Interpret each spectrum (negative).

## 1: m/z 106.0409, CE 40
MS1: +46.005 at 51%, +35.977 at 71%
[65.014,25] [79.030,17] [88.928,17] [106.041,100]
Mass differences fit HCN to 79.030. Fragment formulas: 79.030 C4H3N2-, 65.014 C3HN2-. Best ion formula, uncertain: C5H4N3-. Retention 0.1 min.

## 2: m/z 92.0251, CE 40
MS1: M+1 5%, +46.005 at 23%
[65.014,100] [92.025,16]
Mass differences fit HCN to 65.014. C4H2N3-; most likely C4H3N3 as [M-H]-. No structure assigned. Class: Organonitrogen compounds. This scan alone may not settle the call. Retention 0.1 min.
Structure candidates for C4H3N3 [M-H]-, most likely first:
43% 2-(aminomethylidene)propanedinitrile, N#CC(C#N)=CN
4% 2-aminobut-2-enedinitrile, N#CC=C(N)C#N
3% 1H-pyrazole-4-carbonitrile, N#Cc1cn[nH]c1
50% other

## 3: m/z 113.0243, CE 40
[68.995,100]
C5H5O3-; most likely C5H6O3 as [M-H]-. No structure assigned. Much of the strong signal is not assigned to this ion. The spectrum may be mixed. Retention 0.1 min.

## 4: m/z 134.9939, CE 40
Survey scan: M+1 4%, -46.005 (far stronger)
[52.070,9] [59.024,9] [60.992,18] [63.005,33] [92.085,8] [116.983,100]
Mass differences fit H2O to 116.983, C2H2O3 to 60.992. Best ion formula, uncertain: C3H3O6-. Another ion of the same compound would help confirm this. Retention 0.3 min.

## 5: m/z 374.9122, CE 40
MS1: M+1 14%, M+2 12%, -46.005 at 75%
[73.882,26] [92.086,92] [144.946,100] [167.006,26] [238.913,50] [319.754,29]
Likely inorganic or metal-containing ion. Retention 0.3 min.

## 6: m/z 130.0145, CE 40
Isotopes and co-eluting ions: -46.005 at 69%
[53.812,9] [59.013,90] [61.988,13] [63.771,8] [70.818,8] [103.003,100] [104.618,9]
Mass differences fit HCN to 103.003. Fragments: 103.003 C3H3O4-, 59.013 C2H3O2-. The ion is C4H4NO4-. Retention 0.5 min.

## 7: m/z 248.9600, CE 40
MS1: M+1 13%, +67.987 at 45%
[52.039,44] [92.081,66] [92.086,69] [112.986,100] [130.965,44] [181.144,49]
Likely inorganic or metal-containing ion. This scan alone may not settle the call. Retention 0.5 min.

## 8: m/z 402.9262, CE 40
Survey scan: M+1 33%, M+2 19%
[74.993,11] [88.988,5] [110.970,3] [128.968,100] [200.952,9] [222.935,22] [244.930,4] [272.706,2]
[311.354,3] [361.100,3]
Likely inorganic or metal-containing ion. Retention 0.6 min.

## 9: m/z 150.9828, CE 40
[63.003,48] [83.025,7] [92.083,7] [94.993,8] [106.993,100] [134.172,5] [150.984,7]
Mass differences fit CO2 to 106.993. No confident formula. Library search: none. Retention 0.6 min.

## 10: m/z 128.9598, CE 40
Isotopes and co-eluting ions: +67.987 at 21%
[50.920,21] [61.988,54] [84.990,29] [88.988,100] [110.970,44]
Likely inorganic or metal-containing ion. Retention 0.7 min.

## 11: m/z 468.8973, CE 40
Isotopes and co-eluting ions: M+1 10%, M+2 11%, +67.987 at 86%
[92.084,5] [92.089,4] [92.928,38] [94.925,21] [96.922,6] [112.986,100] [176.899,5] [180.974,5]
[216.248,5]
Likely inorganic or metal-containing ion. Retention 0.7 min.

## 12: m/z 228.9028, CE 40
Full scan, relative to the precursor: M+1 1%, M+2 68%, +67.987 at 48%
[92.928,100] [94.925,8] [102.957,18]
Likely inorganic or metal-containing ion. Retention 0.7 min.

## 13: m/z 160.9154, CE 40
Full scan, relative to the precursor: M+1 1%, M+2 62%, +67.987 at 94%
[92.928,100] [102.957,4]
Likely salt cluster ion: CHO2Cl2Na2-. Retention 0.7 min.

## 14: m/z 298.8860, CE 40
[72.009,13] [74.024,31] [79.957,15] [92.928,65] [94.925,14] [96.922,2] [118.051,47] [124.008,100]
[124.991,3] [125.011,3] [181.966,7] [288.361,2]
No confident formula. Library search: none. The spectrum may be mixed. Retention 0.7 min.

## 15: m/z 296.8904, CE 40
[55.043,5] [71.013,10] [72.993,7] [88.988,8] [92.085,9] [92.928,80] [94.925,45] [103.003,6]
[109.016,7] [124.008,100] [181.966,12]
Likely inorganic or metal-containing ion. Retention 0.7 min.

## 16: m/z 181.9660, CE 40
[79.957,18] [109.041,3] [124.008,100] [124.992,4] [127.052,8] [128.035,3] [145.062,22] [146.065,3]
No confident formula. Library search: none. Retention 0.7 min.

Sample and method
Organism or sample type: Canis lupus familiaris
MS platform: Thermo Q Exactive Orbitrap
Preparation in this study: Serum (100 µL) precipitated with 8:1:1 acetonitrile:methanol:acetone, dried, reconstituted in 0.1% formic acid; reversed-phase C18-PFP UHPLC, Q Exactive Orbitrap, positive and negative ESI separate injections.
Material: serum
Run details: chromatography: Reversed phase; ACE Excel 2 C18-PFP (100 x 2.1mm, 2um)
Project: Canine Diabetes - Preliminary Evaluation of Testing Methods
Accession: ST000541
